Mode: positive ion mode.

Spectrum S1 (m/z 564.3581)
{87.046, 11}  {89.062, 51}  {90.067, 4}  {115.090, 4}  {131.069, 3}  {133.087, 100}[C6H13O3+]  {134.091, 8}  {138.058, 3}  {176.103, 3}  {177.114, 35}  {191.050, 4}  {294.151, 3}  {309.187, 3}  {353.221, 3}  {522.589, 3}  {547.325, 15}  {548.334, 7}  {550.331, 4}
Assignment: Composition C24H54NO13+; not identified further. Likely class: Organooxygen compounds. A better scan would help confirm this. Retention 3.4 min.

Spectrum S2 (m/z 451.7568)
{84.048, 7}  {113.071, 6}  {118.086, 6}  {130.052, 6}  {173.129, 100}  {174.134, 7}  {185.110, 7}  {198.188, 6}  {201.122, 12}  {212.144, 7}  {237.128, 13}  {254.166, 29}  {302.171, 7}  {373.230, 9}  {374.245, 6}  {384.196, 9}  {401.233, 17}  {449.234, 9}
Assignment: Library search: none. No confident formula. By mass alone: 118.086 C5H12NO2+, 113.071 C5H9N2O+. Retention 3.8 min.

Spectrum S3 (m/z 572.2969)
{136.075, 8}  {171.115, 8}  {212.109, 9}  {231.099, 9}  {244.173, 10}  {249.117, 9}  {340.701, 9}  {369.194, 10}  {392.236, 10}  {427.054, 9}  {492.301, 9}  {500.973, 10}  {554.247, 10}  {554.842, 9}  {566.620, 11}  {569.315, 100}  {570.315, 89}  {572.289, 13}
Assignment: Best ion formula, uncertain: C25H42N5O10+. A better scan would help confirm this. Much of the strong signal is not assigned to this ion. Retention 3.2 min.

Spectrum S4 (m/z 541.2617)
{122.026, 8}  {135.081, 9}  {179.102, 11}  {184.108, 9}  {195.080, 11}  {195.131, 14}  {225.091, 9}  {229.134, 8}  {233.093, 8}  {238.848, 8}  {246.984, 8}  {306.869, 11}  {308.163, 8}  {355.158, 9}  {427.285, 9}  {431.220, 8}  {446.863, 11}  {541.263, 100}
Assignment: Composition C22H46KO12+; not identified further. Another ion of the same compound would help confirm this. Retention 3.3 min.

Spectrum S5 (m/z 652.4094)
{89.062, 9}  {129.103, 41}  {133.086, 100}[C6H13O3+ from *CCOCCOCCO]  {169.138, 8}  {173.127, 11}  {175.099, 7}  {177.113, 25}[C8H17O4+ from *CCOCCOCCOCCO]  {185.089, 11}  {187.065, 8}  {195.114, 7}  {208.107, 13}  {209.094, 7}[C15H13O+]  {221.138, 11}[C10H21O5+ from *CCOCCOCCOCCOCCO]  {272.119, 7}  {283.170, 10}[C19H23O2+]  {493.239, 8}  {635.387, 28}[C28H59O15+ (NH3 lost)]  {636.387, 12}
Assignment: [M+NH4]+ of C28H58O15, probably HO-PEG14-OH, OCCOCCOCCOCCOCCOCCOCCOCCOCCOCCOCCOCCOCCOCCO. Likely class: Organooxygen compounds. A better scan would help confirm this. Retention 3.6 min.
Structure candidates for C28H58O15 [M+NH4]+, most likely first: HO-PEG14-OH, OCCOCCOCCOCCOCCOCCOCCOCCOCCOCCOCCOCCOCCOCCO (80%) | something else (20%)

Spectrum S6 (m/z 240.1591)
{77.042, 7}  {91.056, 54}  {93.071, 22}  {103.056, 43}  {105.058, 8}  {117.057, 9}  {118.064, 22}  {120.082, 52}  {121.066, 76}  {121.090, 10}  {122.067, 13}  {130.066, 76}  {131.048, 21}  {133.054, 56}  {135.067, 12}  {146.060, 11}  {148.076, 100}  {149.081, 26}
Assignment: [M+H]+ of C13H21NO3, probably Salbutamol, CC(C)(C)NCC(O)c1ccc(O)c(CO)c1. Much of the strong signal is not assigned to this ion. Retention 0.6 min.

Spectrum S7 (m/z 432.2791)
{87.046, 13}  {89.062, 100}  {91.054, 11}[C7H7+]  {99.047, 6}  {102.061, 6}  {110.074, 20}  {120.083, 5}  {129.104, 6}  {131.070, 8}[C6H11O3+]  {133.088, 76}  {134.088, 6}  {140.143, 6}[C9H18N+]  {177.111, 22}[C8H17O4+]  {178.115, 9}  {231.084, 5}[C10H15O6+]  {231.123, 7}[C11H19O5+]  {304.150, 6}  {371.224, 9}[C16H35O9+ (C2H7NO lost)]
Assignment: Best ion formula, uncertain: C18H42NO10+. Retention 3.1 min.

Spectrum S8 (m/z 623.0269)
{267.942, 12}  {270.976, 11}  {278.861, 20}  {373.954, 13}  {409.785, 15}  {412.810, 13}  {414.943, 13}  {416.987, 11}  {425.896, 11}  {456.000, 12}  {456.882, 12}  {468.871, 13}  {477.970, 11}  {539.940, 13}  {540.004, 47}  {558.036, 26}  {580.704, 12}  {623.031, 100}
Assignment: Reads as inorganic or metal-containing ion. A better scan would help confirm this. Retention 1.4 min.

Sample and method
Organism: Homo sapiens
MS platform: maXis
Study design: Longitudinal sputum samples from six adults with cystic fibrosis were collected over about a year through stable periods, exacerbations and antibiotic treatment. The study examines how the microbiome and metabolome change over time and across disease states.
Preparation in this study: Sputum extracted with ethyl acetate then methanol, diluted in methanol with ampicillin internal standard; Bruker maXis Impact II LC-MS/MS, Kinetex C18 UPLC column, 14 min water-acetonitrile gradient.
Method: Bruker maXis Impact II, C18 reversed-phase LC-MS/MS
Extract: ethyl acetate and methanol
Material: sputum
Clinical group: cystic fibrosis
Study: Longitudinal CF Sputum Samples
